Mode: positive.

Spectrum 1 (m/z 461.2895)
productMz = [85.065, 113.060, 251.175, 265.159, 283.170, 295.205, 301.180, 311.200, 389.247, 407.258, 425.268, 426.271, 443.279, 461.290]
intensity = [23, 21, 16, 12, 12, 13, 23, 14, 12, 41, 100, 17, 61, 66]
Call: Likely formula C27H40O6 ([M+H]+, ion C27H41O6+). Observed at 4.1 min.
Peak assignments: 461.290: C27H41O6+ (precursor); 443.279: C27H39O5+; 425.268: C27H37O4+; 407.258: C27H35O3+; 389.247: C27H33O2+; 311.200: C21H27O2+; 301.180: C19H25O3+; 295.205: C21H27O+; 283.170: C19H23O2+; 113.060: C6H9O2+; 85.065: C5H9O+

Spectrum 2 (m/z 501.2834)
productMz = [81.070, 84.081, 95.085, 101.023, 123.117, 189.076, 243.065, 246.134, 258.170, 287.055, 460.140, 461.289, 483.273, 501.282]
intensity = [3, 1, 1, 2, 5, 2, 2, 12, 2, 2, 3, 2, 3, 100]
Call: Neutral losses: H2O to 483.273. Fragments with one fitting formula: 123.117 C9H15+, 101.023 C4H5O3+, 95.085 C7H11+, 84.081 C5H10N+, 81.070 C6H9+. Observed at 4.1 min.

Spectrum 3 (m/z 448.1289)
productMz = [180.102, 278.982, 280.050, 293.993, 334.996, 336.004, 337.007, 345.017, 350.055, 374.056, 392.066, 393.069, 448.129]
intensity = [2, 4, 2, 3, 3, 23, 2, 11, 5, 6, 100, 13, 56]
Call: Reads as metal adduct ion. Observed at 4.1 min.

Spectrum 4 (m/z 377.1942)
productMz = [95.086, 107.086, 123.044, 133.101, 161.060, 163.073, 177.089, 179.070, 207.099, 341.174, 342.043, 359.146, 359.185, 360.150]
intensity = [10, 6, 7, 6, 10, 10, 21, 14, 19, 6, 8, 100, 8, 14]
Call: Tentative composition C21H29O6+. Much of the strong signal is not assigned to this ion. Observed at 4.1 min.

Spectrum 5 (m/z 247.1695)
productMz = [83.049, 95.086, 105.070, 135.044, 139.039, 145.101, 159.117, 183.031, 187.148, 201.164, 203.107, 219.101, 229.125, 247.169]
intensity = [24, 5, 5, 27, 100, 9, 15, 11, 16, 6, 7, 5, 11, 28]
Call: Ion formula C16H23O2+; adduct and structure open. Observed at 4.1 min.

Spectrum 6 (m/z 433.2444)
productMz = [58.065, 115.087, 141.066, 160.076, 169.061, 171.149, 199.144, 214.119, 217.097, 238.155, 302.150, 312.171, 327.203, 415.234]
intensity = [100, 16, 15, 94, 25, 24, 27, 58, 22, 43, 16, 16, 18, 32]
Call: [M+H]+ of C22H32N4O5; a weak lead is CC(C)CC1NC(=O)C(C)N(C)C(=O)CNC(=O)C(C(O)c2ccccc2)N(C)C1=O or something close to it. Likely class: Carboxylic acids and derivatives. Observed at 4.1 min.
Peak assignments: 415.234: C22H31N4O4+; 327.203: C15H27N4O4+; 312.171: C18H22N3O2+; 302.150: C16H20N3O3+; 238.155: C12H20N3O2+; 217.097: C12H13N2O2+; 214.119: C9H16N3O3+; 199.144: C10H19N2O2+; 171.149: C9H19N2O+; 169.061: C7H9N2O3+; 160.076: C10H10NO+; 141.066: C6H9N2O2+; 115.087: C5H11N2O+; 58.065: C3H8N+
Possible structures for C22H32N4O5 [M+H]+ (probability): CC(C)CC1NC(=O)C(C)N(C)C(=O)CNC(=O)C(C(O)c2ccccc2)N(C)C1=O, p=0.66; none of these, p=0.34

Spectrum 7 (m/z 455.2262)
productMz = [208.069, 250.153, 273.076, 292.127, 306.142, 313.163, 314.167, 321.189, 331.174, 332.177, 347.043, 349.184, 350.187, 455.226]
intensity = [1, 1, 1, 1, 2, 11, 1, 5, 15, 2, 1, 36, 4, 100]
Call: [M+Na]+ of C22H32N4O5; a weak lead is CC(C)CC1NC(=O)C(C)N(C)C(=O)CNC(=O)C(C(O)c2ccccc2)N(C)C1=O or something close to it. Observed at 4.1 min.
Peak assignments: 455.226: C22H32N4NaO5+ (precursor); 349.184: C15H26N4NaO4+; 331.174: C15H24N4NaO3+; 321.189: C14H26N4NaO3+; 313.163: C15H22N4NaO2+; 306.142: C13H21N3NaO4+
Possible structures for C22H32N4O5 [M+Na]+ (probability): CC(C)CC1NC(=O)C(C)N(C)C(=O)CNC(=O)C(C(O)c2ccccc2)N(C)C1=O, p=0.52; none of these, p=0.48

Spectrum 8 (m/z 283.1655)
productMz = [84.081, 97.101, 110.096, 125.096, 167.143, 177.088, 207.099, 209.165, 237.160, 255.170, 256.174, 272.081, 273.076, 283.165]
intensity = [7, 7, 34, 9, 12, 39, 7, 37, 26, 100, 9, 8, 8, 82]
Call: Likely formula C14H22N2O4 ([M+H]+, ion C14H23N2O4+). Observed at 4.1 min.
Peak assignments: 283.165: C14H23N2O4+ (precursor); 255.170: C13H23N2O3+; 237.160: C13H21N2O2+; 209.165: C12H21N2O+; 167.143: C11H19O+; 125.096: C8H13O+; 110.096: C7H12N+; 97.101: C7H13+; 84.081: C5H10N+

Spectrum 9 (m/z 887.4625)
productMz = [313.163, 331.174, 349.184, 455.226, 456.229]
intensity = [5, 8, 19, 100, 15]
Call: [2M+Na]+ of C22H32N4O5; a weak lead is CC(C)CC1NC(=O)C(C)N(C)C(=O)CNC(=O)C(C(O)c2ccccc2)N(C)C1=O or something close to it. Another ion of the same compound would help confirm this. Observed at 4.1 min.

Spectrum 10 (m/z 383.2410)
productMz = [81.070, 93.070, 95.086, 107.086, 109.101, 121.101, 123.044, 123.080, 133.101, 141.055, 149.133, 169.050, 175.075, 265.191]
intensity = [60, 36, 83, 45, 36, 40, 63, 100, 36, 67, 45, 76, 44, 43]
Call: Fragments with one fitting formula: 169.050 C8H9O4+, 149.133 C11H17+, 141.055 C7H9O3+, 133.101 C10H13+, 123.080 C8H11O+, 123.044 C7H7O2+, 121.101 C9H13+, 109.101 C8H13+, 107.086 C8H11+, 95.086 C7H11+, 93.070 C7H9+, 81.070 C6H9+. Observed at 4.2 min.

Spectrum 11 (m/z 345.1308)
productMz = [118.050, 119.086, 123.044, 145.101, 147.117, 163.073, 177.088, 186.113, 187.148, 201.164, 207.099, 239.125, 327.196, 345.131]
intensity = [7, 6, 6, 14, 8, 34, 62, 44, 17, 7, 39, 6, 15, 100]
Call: Likely formula C17H22O6 ([M+Na]+, ion C17H22NaO6+). Observed at 4.2 min.
Peak assignments: 345.131: C17H22NaO6+ (precursor); 207.099: C10H16NaO3+; 187.148: C14H19+; 177.088: C9H14NaO2+; 163.073: C8H12NaO2+; 147.117: C11H15+; 145.101: C11H13+; 123.044: C7H7O2+; 119.086: C9H11+

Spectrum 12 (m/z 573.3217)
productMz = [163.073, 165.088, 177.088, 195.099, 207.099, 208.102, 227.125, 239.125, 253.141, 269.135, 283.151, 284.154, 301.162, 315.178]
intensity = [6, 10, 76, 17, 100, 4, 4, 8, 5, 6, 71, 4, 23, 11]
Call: Tentative composition C36H45O6+. Another ion of the same compound would help confirm this. Much of the strong signal is not assigned to this ion. Observed at 4.2 min.

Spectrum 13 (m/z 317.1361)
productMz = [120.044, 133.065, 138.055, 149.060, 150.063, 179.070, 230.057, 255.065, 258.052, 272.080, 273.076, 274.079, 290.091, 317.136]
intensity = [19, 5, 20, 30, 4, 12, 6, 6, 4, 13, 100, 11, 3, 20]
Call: Likely calcium adduct ion: CaC10H26N2O5Na+. Observed at 4.2 min.

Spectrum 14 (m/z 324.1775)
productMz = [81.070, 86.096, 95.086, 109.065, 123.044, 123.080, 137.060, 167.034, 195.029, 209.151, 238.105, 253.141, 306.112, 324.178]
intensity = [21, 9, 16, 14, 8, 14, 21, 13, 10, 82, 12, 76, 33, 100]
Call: Likely formula C15H27NO5 ([M+Na]+, ion C15H27NNaO5+). A better scan would help confirm this. Observed at 4.2 min.
Peak assignments: 324.178: C15H27NNaO5+ (precursor); 253.141: C12H22NaO4+; 238.105: C10H17NNaO4+; 209.151: C11H22NaO2+; 167.034: C8H7O4+; 137.060: C8H9O2+; 123.080: C8H11O+; 123.044: C7H7O2+; 109.065: C7H9O+; 95.086: C7H11+; 86.096: C5H12N+; 81.070: C6H9+

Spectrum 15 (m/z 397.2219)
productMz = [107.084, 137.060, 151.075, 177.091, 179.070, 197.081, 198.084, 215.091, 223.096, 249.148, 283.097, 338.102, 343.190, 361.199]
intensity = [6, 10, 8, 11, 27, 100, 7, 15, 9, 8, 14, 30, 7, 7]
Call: Likely formula C21H32O7 ([M+H]+, ion C21H33O7+). Observed at 4.2 min.
Peak assignments: 343.190: C21H27O4+; 249.148: C15H21O3+; 223.096: C12H15O4+; 215.091: C10H15O5+; 197.081: C10H13O4+; 179.070: C10H11O3+; 177.091: C11H13O2+; 151.075: C9H11O2+; 137.060: C8H9O2+

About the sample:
Instrument: Q Exactive
This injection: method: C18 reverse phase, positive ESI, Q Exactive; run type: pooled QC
Dataset: Chemical and Genetic Fungal Diversity
